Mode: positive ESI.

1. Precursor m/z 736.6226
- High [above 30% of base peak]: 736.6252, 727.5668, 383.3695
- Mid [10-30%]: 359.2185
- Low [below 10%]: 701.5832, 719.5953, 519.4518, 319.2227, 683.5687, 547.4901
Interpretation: Precursor loses NH3 to 719.5953, H2O + NH3 to 701.5832. No formula scored well. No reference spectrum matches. Elutes at 523 s.

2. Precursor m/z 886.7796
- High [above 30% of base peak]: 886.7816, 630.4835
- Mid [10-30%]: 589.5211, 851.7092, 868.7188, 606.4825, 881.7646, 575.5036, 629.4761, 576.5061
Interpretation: Best ion formula, uncertain: C51H105N3O6P+. Another ion of the same compound would help confirm this. Elutes at 524 s.

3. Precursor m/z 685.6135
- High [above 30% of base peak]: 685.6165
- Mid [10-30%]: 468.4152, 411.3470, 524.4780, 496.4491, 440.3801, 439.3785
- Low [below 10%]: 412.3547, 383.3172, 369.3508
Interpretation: No formula scored well. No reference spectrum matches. Elutes at 548 s.

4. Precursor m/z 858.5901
- High [above 30% of base peak]: 858.5886 [C46H85NO11P+ (precursor)], 195.0356
- Mid [10-30%]: 599.5049 [C39H67O4+], 184.0731 [C5H15NO4P+]
- Low [below 10%]: 561.4916 [C36H65O4+], 841.7104, 116.9684, 646.6405, 758.5026 [C40H73NO10P+], 601.5179 [C39H69O4+]
Interpretation: Best ion formula, uncertain: C46H85NO11P+. A better scan would help confirm this. (p = 0.78). Elutes at 541 s.

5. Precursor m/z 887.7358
- High [above 30% of base peak]: 631.4957 [C39H67O6+], 605.4804 [C37H65O6+], 852.7205 [C55H96O6+•], 590.5082, 577.5215 [C37H69O4+], 869.7243 [C55H97O7+ (loss of H2O)]
- Mid [10-30%]: 878.7357, 576.5083, 293.2124 [C18H29O3+], 589.5214 [C38H69O4+]
Interpretation: Best ion formula, uncertain: C55H99O8+. Another ion of the same compound would help confirm this. (p = 0.76). Elutes at 542 s.

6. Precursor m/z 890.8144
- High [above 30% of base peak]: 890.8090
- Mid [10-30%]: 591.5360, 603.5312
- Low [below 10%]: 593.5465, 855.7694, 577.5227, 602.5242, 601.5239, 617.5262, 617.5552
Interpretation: Best ion formula, uncertain: C56H106NO6+. What was isolated is the M+2 isotope of that ion. (p = 0.69). Elutes at 534 s.

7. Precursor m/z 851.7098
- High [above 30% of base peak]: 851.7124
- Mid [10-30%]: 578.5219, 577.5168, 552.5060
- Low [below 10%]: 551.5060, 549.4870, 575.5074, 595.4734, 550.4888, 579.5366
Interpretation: The ion is C53H96NaO6+. Another ion of the same compound would help confirm this. Elutes at 531 s.

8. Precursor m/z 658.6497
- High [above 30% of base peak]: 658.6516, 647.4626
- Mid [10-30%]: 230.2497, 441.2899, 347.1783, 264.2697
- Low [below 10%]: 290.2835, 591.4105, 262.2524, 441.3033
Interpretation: Best ion formula, uncertain: C44H84NO2+. A better scan would help confirm this. Elutes at 539 s.

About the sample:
Study organism: Homo sapiens/Rattus norvegicus
Method: QTOF positive mode
Study: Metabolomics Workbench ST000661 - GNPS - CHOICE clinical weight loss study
